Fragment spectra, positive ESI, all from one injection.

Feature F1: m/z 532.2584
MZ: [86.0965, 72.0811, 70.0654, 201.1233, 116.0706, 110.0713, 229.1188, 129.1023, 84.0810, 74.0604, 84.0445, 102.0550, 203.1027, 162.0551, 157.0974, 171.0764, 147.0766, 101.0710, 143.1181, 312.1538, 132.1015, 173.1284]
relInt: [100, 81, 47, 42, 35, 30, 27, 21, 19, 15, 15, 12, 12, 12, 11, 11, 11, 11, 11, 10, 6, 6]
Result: Ion C22H38N5O10+, likely [M+H]+ of C22H37N5O10; structure open. This scan alone may not settle the call. RT 1.7 min.
Assigned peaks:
- m/z 312.1538 C14H22N3O5+
- m/z 229.1188 C10H17N2O4+
- m/z 203.1027 C8H15N2O4+
- m/z 201.1233 C9H17N2O3+
- m/z 173.1284 C8H17N2O2+
- m/z 171.0764 C7H11N2O3+
- m/z 162.0551 C9H8NO2+
- m/z 157.0974 C7H13N2O2+
- m/z 147.0766 C5H11N2O3+
- m/z 143.1181 C7H15N2O+
- m/z 132.1015 C6H14NO2+
- m/z 129.1023 C6H13N2O+
- m/z 116.0706 C5H10NO2+
- m/z 110.0713 C5H8N3+
- m/z 102.0550 C4H8NO2+
- m/z 101.0710 C4H9N2O+
- m/z 86.0965 C5H12N+
- m/z 84.0810 C5H10N+
- m/z 84.0445 C4H6NO+
- m/z 74.0604 C3H8NO+
- m/z 72.0811 C4H10N+
- m/z 70.0654 C4H8N+

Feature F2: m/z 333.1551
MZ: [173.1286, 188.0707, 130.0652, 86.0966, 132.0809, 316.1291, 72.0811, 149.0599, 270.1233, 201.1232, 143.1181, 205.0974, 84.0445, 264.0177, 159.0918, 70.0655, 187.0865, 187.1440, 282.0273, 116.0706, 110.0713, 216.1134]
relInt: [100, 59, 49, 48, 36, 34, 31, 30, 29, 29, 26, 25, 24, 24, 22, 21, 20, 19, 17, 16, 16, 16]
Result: Ion C16H21N4O4+, likely [M+H]+ of C16H20N4O4; structure open. RT 1.7 min.
Assigned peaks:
- m/z 316.1291 C16H18N3O4+ loss of NH3
- m/z 270.1233 C15H16N3O2+ loss of CH5NO2
- m/z 216.1134 C12H14N3O+ loss of C4H7NO3
- m/z 205.0974 C11H13N2O2+ loss of C5H8N2O2
- m/z 201.1232 C9H17N2O3+ loss of C7H4N2O
- m/z 188.0707 C11H10NO2+ loss of C5H11N3O2
- m/z 187.0865 C11H11N2O+ loss of C5H10N2O3
- m/z 173.1286 C8H17N2O2+ loss of C8H4N2O2
- m/z 159.0918 C10H11N2+ loss of C6H10N2O4
- m/z 149.0599 C9H9O2+ loss of C7H12N4O2
- m/z 143.1181 C7H15N2O+ loss of C9H6N2O3
- m/z 132.0809 C9H10N+
- m/z 130.0652 C9H8N+
- m/z 116.0706 C5H10NO2+
- m/z 110.0713 C5H8N3+
- m/z 86.0966 C5H12N+
- m/z 84.0445 C4H6NO+
- m/z 72.0811 C4H10N+
- m/z 70.0655 C4H8N+
Candidates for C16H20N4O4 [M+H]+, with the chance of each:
- Glutaminyl-tryptophan, NC(=O)CCC(N)C(=O)NC(Cc1c[nH]c2ccccc12)C(=O)O: 0.17
- CC(NC(=O)CN)C(=O)NC(Cc1c[nH]c2ccccc12)C(=O)O: 0.13
- CC(N)C(=O)NCC(=O)NC(Cc1c[nH]c2ccccc12)C(=O)O: 0.05
- something else: 0.65

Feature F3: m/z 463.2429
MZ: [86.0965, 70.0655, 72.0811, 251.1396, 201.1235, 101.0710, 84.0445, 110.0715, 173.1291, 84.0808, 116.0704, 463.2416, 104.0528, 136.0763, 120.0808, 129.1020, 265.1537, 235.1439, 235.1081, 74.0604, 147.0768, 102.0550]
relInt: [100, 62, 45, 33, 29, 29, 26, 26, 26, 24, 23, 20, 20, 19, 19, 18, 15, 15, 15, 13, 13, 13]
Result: Low-mass fragments fit 136.0763 C8H10NO+, 120.0808 C8H10N+, 116.0704 C5H10NO2+, 102.0550 C4H8NO2+, 101.0710 C4H9N2O+, 86.0965 C5H12N+, 84.0808 C5H10N+, 84.0445 C4H6NO+, 74.0604 C3H8NO+, 72.0811 C4H10N+, 70.0655 C4H8N+. Often a marker: 136.0763 (tyrosine immonium), 120.0808 (phenylalanine immonium), 86.0965 (leucine or isoleucine immonium); isomers are possible. Tentative formulas, best first: C24H35N2O7+ 0.17. RT 1.7 min.

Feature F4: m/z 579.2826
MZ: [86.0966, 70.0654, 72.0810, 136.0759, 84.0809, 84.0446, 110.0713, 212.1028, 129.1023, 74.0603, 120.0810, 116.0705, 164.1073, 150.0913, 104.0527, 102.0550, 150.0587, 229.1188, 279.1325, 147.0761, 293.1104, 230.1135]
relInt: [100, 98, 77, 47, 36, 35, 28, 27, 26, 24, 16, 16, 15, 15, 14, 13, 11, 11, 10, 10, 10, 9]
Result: Low-mass fragments fit 147.0761 C5H11N2O3+, 120.0810 C8H10N+, 116.0705 C5H10NO2+, 102.0550 C4H8NO2+, 86.0966 C5H12N+, 84.0809 C5H10N+, 84.0446 C4H6NO+, 74.0603 C3H8NO+, 72.0810 C4H10N+, 70.0654 C4H8N+. Often a marker: 120.0810 (phenylalanine immonium), 86.0966 (leucine or isoleucine immonium), 84.0809 (lysine or pipecolate immonium); isomers are possible. RT 1.8 min.

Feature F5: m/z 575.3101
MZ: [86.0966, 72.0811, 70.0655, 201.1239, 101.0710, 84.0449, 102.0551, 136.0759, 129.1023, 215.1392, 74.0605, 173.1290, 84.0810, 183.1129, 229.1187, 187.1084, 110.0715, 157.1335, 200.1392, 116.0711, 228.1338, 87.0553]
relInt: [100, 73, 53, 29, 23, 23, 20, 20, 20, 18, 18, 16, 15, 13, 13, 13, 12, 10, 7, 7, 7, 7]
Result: Low-mass fragments fit 116.0711 C5H10NO2+, 102.0551 C4H8NO2+, 101.0710 C4H9N2O+, 87.0553 C3H7N2O+, 86.0966 C5H12N+, 84.0810 C5H10N+, 84.0449 C4H6NO+, 74.0605 C3H8NO+, 72.0811 C4H10N+, 70.0655 C4H8N+. Often a marker: 86.0966 (leucine or isoleucine immonium), 84.0810 (lysine or pipecolate immonium), 84.0449 (glutamate or glutamine fragment); isomers are possible. RT 1.8 min.

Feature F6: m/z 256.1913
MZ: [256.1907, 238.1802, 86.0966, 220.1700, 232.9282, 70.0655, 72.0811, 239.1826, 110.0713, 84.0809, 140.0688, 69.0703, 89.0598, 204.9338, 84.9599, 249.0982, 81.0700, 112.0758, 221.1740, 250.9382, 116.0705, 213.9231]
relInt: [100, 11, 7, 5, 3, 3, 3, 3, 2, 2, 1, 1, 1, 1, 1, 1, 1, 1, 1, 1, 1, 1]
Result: Ion C14H26NO3+, likely [M+H]+ of C14H25NO3; structure open. RT 1.8 min.
Assigned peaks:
- m/z 256.1907 C14H26NO3+ (precursor)
- m/z 238.1802 C14H24NO2+ loss of H2O
- m/z 220.1700 C14H22NO+ loss of 2 H2O
- m/z 116.0705 C5H10NO2+ loss of C9H16O
- m/z 86.0966 C5H12N+ loss of C9H14O3
- m/z 84.0809 C5H10N+ loss of C9H16O3
- m/z 81.0700 C6H9+ loss of C8H17NO3
- m/z 72.0811 C4H10N+ loss of C10H16O3
- m/z 70.0655 C4H8N+ loss of C10H18O3
- m/z 69.0703 C5H9+ loss of C9H17NO3

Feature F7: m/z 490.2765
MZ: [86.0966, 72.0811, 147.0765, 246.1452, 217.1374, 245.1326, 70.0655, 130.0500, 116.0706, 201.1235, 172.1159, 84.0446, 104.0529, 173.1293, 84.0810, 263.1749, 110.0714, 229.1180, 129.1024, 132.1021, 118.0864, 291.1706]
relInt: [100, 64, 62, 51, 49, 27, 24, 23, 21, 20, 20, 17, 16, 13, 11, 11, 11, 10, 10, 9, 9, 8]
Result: Ion C22H40N3O9+, likely [M+H]+ of C22H39N3O9; structure open. This scan alone may not settle the call. RT 1.8 min.
Assigned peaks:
- m/z 263.1749 C15H23N2O2+
- m/z 246.1452 C10H20N3O4+
- m/z 245.1326 C19H17+
- m/z 229.1180 C10H17N2O4+
- m/z 201.1235 C9H17N2O3+
- m/z 173.1293 C8H17N2O2+
- m/z 147.0765 C5H11N2O3+
- m/z 132.1021 C6H14NO2+
- m/z 130.0500 C5H8NO3+
- m/z 129.1024 C6H13N2O+
- m/z 118.0864 C5H12NO2+
- m/z 116.0706 C5H10NO2+
- m/z 110.0714 C5H8N3+
- m/z 86.0966 C5H12N+
- m/z 84.0810 C5H10N+
- m/z 84.0446 C4H6NO+
- m/z 72.0811 C4H10N+
- m/z 70.0655 C4H8N+

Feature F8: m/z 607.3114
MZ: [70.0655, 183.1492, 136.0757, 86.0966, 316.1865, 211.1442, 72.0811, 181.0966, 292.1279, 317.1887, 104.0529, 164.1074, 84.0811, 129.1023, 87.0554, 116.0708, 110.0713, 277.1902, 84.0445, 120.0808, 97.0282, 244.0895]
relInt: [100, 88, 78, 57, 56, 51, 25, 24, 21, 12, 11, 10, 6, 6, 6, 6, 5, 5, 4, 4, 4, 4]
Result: Ion formula probably C28H43N6O9+. RT 1.8 min.
Assigned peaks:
- m/z 316.1865 C14H26N3O5+
- m/z 277.1902 C16H25N2O2+
- m/z 211.1442 C11H19N2O2+
- m/z 183.1492 C10H19N2O+
- m/z 181.0966 C9H13N2O2+
- m/z 164.1074 C10H14NO+
- m/z 136.0757 C8H10NO+
- m/z 129.1023 C6H13N2O+
- m/z 116.0708 C5H10NO2+
- m/z 110.0713 C5H8N3+
- m/z 87.0554 C3H7N2O+
- m/z 86.0966 C5H12N+
- m/z 84.0811 C5H10N+
- m/z 84.0445 C4H6NO+
- m/z 72.0811 C4H10N+
- m/z 70.0655 C4H8N+

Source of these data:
Source: Mus musculus
Acquired on: Q Exactive
Sample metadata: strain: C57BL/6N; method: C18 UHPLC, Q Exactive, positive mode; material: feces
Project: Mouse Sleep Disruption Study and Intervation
